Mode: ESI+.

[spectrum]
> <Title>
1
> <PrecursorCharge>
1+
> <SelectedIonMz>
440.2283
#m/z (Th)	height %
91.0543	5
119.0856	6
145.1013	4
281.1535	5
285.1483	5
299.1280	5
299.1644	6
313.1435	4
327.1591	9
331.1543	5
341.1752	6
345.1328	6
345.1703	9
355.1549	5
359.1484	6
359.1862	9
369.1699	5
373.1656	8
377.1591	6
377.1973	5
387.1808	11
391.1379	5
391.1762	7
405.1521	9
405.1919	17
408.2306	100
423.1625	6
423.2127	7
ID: C22H34NO8+; most likely C22H30O8 as [M+NH4]+. No structure assigned. Some main peaks are unassigned, so the spectrum may be mixed. RT 6.8 min.

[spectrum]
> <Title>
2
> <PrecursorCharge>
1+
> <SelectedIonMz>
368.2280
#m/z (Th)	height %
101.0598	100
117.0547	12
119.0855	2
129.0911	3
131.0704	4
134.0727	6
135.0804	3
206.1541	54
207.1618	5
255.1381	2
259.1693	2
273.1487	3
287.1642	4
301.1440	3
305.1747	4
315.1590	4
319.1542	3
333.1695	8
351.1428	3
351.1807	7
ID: Ion formula C16H34NO8+; adduct and structure open. This scan alone may not settle the call. Estimated probability 0.95. RT 7.2 min.
Peak formulas, by exact mass: 206.1541 = C13H20NO+ | 117.0547 = C5H9O3+ | 101.0598 = C5H9O2+

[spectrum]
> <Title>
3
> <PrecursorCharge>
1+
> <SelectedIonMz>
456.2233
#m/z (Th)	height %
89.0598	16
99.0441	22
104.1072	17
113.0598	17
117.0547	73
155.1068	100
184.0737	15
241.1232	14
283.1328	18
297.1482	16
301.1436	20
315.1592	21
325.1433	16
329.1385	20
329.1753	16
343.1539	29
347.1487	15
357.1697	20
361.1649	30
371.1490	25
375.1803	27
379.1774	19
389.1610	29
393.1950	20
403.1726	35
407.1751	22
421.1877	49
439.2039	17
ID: C22H34NO9+; most likely C22H30O9 as [M+NH4]+. No structure assigned. Estimated probability 0.90. RT 6.7 min.
Peak formulas, by exact mass: 389.1610 = C21H25O7+ | 375.1803 = C21H27O6+ | 371.1490 = C21H23O6+ | 361.1649 = C20H25O6+ | 357.1697 = C21H25O5+ | 347.1487 = C19H23O6+ | 343.1539 = C20H23O5+ | 329.1753 = C20H25O4+ | 329.1385 = C19H21O5+ | 325.1433 = C20H21O4+ | 315.1592 = C19H23O4+ | 297.1482 = C19H21O3+ | 241.1232 = C16H17O2+ | 184.0737 = C9H12O4+• | 155.1068 = C9H15O2+ | 117.0547 = C5H9O3+ | 113.0598 = C6H9O2+ | 99.0441 = C5H7O2+ | 89.0598 = C4H9O2+

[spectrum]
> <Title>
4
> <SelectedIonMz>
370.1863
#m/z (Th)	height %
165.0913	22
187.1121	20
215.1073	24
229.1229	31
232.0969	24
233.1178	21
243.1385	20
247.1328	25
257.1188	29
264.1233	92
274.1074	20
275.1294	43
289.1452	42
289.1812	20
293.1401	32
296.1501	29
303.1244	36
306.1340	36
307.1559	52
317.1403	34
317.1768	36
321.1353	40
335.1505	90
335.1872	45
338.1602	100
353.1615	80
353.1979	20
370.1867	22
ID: Ion formula C18H28NO7+; adduct and structure open. RT 6.7 min.

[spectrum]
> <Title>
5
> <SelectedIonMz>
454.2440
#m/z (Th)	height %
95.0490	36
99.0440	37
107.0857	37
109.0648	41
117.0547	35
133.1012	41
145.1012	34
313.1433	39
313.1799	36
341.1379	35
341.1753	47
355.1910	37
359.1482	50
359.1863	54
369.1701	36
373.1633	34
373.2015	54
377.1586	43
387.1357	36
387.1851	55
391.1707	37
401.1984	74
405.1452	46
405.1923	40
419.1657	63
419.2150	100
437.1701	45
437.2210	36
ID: Ion formula C23H36NO8+; adduct and structure open. Estimated probability 1.00. RT 7.3 min.
Peak formulas, by exact mass: 405.1923 = C22H29O7+ | 373.2015 = C22H29O5+ | 369.1701 = C22H25O5+ | 359.1863 = C21H27O5+ | 359.1482 = C20H23O6+ | 355.1910 = C22H27O4+ | 341.1753 = C21H25O4+ | 341.1379 = C20H21O5+ | 313.1799 = C20H25O3+ | 145.1012 = C11H13+ | 133.1012 = C10H13+ | 117.0547 = C5H9O3+ | 109.0648 = C7H9O+ | 107.0857 = C8H11+ | 99.0440 = C5H7O2+ | 95.0490 = C6H7O+

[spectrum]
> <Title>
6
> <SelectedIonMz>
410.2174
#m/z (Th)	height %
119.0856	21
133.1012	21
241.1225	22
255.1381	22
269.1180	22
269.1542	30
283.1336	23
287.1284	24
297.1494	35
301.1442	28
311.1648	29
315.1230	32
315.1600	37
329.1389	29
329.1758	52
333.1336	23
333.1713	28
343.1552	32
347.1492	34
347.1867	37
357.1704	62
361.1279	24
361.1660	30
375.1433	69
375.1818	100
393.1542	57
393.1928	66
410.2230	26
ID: C21H32NO7+; most likely C21H28O7 as [M+NH4]+. No structure assigned. Estimated probability 0.95. RT 6.7 min.
Peak formulas, by exact mass: 361.1660 = C20H25O6+ | 357.1704 = C21H25O5+ | 347.1492 = C19H23O6+ | 343.1552 = C20H23O5+ | 333.1336 = C18H21O6+ | 329.1758 = C20H25O4+ | 329.1389 = C19H21O5+ | 315.1600 = C19H23O4+ | 315.1230 = C18H19O5+ | 311.1648 = C20H23O3+ | 301.1442 = C18H21O4+ | 297.1494 = C19H21O3+ | 283.1336 = C18H19O3+ | 269.1542 = C18H21O2+ | 133.1012 = C10H13+ | 119.0856 = C9H11+

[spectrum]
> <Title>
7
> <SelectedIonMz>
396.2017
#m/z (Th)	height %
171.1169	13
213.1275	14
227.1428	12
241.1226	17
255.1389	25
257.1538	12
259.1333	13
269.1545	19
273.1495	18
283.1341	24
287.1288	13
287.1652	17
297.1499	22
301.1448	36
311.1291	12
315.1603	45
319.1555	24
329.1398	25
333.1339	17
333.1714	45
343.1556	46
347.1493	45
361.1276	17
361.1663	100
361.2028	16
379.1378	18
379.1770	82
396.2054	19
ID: C20H30NO7+; most likely C20H26O7 as [M+NH4]+. No structure assigned. RT 6.5 min.

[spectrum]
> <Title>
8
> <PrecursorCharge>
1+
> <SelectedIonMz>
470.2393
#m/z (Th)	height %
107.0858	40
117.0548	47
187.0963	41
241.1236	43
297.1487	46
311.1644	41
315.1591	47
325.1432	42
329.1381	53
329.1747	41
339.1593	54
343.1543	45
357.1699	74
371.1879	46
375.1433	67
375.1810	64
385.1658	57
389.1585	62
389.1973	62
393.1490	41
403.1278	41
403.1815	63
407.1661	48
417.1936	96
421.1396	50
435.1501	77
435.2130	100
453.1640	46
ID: C23H36NO9+; most likely C23H32O9 as [M+NH4]+. No structure assigned. Estimated probability 0.96. RT 6.7 min.
Peak formulas, by exact mass: 389.1973 = C22H29O6+ | 385.1658 = C22H25O6+ | 375.1810 = C21H27O6+ | 375.1433 = C20H23O7+ | 357.1699 = C21H25O5+ | 343.1543 = C20H23O5+ | 339.1593 = C21H23O4+ | 329.1747 = C20H25O4+ | 325.1432 = C20H21O4+ | 311.1644 = C20H23O3+ | 187.0963 = C9H15O4+ | 117.0548 = C5H9O3+ | 107.0858 = C8H11+

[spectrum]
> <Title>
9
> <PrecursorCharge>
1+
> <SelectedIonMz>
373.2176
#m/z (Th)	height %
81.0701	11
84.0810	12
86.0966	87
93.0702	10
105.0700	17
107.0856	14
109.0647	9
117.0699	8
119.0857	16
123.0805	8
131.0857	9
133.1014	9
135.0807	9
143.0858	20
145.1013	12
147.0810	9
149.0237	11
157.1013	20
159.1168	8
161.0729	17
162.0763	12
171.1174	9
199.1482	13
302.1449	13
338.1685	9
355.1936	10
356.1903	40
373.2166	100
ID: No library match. No formula scored well. Losses from the precursor: NH3 to 356.1903. Small ions: 171.1174 C13H15+, 162.0763 C6H12NO4+, 159.1168 C12H15+, 157.1013 C12H13+, 145.1013 C11H13+, 143.0858 C11H11+, 135.0807 C9H11O+, 133.1014 C10H13+, 131.0857 C10H11+, 123.0805 C8H11O+, 119.0857 C9H11+, 117.0699 C9H9+, 109.0647 C7H9O+, 107.0856 C8H11+, 105.0700 C8H9+, 93.0702 C7H9+, 86.0966 C5H12N+, 84.0810 C5H10N+, 81.0701 C6H9+. RT 7.2 min.

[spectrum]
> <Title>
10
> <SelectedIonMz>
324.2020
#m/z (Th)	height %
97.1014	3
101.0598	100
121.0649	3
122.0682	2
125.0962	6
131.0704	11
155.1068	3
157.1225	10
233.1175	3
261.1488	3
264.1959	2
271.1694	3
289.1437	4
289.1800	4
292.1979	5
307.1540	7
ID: C14H30NO7+; most likely C14H26O7 as [M+NH4]+. No structure assigned. Estimated probability 0.84. RT 7.1 min.
Peak formulas, by exact mass: 157.1225 = C9H17O2+ | 131.0704 = C6H11O3+ | 125.0962 = C8H13O+ | 101.0598 = C5H9O2+

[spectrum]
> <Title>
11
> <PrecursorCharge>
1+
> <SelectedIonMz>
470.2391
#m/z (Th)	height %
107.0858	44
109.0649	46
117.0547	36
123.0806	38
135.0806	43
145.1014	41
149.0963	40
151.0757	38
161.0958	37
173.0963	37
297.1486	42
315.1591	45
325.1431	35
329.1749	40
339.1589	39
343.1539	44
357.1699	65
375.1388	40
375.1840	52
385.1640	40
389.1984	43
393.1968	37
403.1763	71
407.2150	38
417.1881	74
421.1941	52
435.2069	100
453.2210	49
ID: Ion formula C23H36NO9+; adduct and structure open. Estimated probability 1.00. RT 7.3 min.
Peak formulas, by exact mass: 403.1763 = C22H27O7+ | 385.1640 = C22H25O6+ | 357.1699 = C21H25O5+ | 343.1539 = C20H23O5+ | 339.1589 = C21H23O4+ | 329.1749 = C20H25O4+ | 325.1431 = C20H21O4+ | 173.0963 = C12H13O+ | 161.0958 = C11H13O+ | 151.0757 = C9H11O2+ | 149.0963 = C10H13O+ | 145.1014 = C11H13+ | 135.0806 = C9H11O+ | 123.0806 = C8H11O+ | 117.0547 = C5H9O3+ | 109.0649 = C7H9O+ | 107.0858 = C8H11+

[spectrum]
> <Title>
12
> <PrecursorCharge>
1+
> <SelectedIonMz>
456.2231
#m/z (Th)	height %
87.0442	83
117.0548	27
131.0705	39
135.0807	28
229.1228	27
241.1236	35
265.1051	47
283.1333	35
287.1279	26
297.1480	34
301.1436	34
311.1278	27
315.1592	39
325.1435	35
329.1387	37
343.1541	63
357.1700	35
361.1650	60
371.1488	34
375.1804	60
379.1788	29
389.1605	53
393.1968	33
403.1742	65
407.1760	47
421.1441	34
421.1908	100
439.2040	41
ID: C22H34NO9+; most likely C22H30O9 as [M+NH4]+. No structure assigned. Estimated probability 0.94. RT 6.6 min.
Peak formulas, by exact mass: 389.1605 = C21H25O7+ | 375.1804 = C21H27O6+ | 371.1488 = C21H23O6+ | 361.1650 = C20H25O6+ | 357.1700 = C21H25O5+ | 343.1541 = C20H23O5+ | 329.1387 = C19H21O5+ | 325.1435 = C20H21O4+ | 315.1592 = C19H23O4+ | 311.1278 = C19H19O4+ | 297.1480 = C19H21O3+ | 229.1228 = C15H17O2+ | 135.0807 = C9H11O+ | 131.0705 = C6H11O3+ | 117.0548 = C5H9O3+ | 87.0442 = C4H7O2+

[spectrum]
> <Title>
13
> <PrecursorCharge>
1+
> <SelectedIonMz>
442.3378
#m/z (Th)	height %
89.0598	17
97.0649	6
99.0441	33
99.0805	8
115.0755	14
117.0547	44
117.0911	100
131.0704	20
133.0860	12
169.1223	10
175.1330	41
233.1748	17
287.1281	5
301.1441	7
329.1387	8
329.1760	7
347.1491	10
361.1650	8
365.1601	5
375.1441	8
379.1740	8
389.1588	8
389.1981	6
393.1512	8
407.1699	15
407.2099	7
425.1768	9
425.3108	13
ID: [M+NH4]+ of C21H44O8; a weak lead is PPG (7), CC(O)COC(C)COC(C)COC(C)COC(C)COC(C)COC(C)CO or something close to it. Estimated probability 0.55. RT 7.0 min.
Peak formulas, by exact mass: 425.3108 = C21H45O8+ | 233.1748 = C12H25O4+ | 175.1330 = C9H19O3+ | 169.1223 = C10H17O2+ | 133.0860 = C6H13O3+ | 131.0704 = C6H11O3+ | 117.0911 = C6H13O2+ | 117.0547 = C5H9O3+ | 115.0755 = C6H11O2+ | 99.0805 = C6H11O+ | 99.0441 = C5H7O2+ | 97.0649 = C6H9O+ | 89.0598 = C4H9O2+
Candidates for C21H44O8 [M+NH4]+, with the chance of each: PPG (7), CC(O)COC(C)COC(C)COC(C)COC(C)COC(C)COC(C)CO: 8% | OCCCOCCCOCCCOCCCOCCCOCCCOCCCO: 3% | none of these: 89%

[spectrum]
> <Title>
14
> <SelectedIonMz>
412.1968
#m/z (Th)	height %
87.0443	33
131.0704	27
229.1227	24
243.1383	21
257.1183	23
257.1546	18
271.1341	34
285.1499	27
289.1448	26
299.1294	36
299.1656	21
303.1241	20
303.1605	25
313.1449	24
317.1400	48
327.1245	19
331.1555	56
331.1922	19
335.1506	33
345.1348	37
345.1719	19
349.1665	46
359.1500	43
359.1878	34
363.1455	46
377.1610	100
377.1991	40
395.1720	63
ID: C20H30NO8+; most likely C20H26O8 as [M+NH4]+. No structure assigned. RT 6.5 min.

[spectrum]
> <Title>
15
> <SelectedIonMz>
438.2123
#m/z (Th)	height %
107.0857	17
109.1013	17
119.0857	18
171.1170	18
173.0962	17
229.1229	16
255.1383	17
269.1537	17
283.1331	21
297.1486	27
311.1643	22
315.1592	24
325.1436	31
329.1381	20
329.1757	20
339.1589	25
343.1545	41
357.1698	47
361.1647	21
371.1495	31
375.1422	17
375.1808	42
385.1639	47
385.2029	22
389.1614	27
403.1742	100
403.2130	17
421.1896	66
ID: C22H32NO8+; most likely C22H28O8 as [M+NH4]+. No structure assigned. Estimated probability 0.95. RT 6.5 min.
Peak formulas, by exact mass: 385.1639 = C22H25O6+ | 375.1808 = C21H27O6+ | 371.1495 = C21H23O6+ | 361.1647 = C20H25O6+ | 357.1698 = C21H25O5+ | 343.1545 = C20H23O5+ | 339.1589 = C21H23O4+ | 329.1757 = C20H25O4+ | 329.1381 = C19H21O5+ | 325.1436 = C20H21O4+ | 315.1592 = C19H23O4+ | 311.1643 = C20H23O3+ | 297.1486 = C19H21O3+ | 269.1537 = C18H21O2+ | 255.1383 = C17H19O2+ | 229.1229 = C15H17O2+ | 173.0962 = C12H13O+ | 171.1170 = C13H15+ | 119.0857 = C9H11+ | 109.1013 = C8H13+ | 107.0857 = C8H11+

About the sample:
Source given for the study: Ocean Environmental Samples
Mass spectrometer: Q Exactive
Study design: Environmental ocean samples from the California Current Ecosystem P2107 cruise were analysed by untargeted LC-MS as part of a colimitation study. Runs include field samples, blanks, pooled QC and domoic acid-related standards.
Method: Q Exactive
Project: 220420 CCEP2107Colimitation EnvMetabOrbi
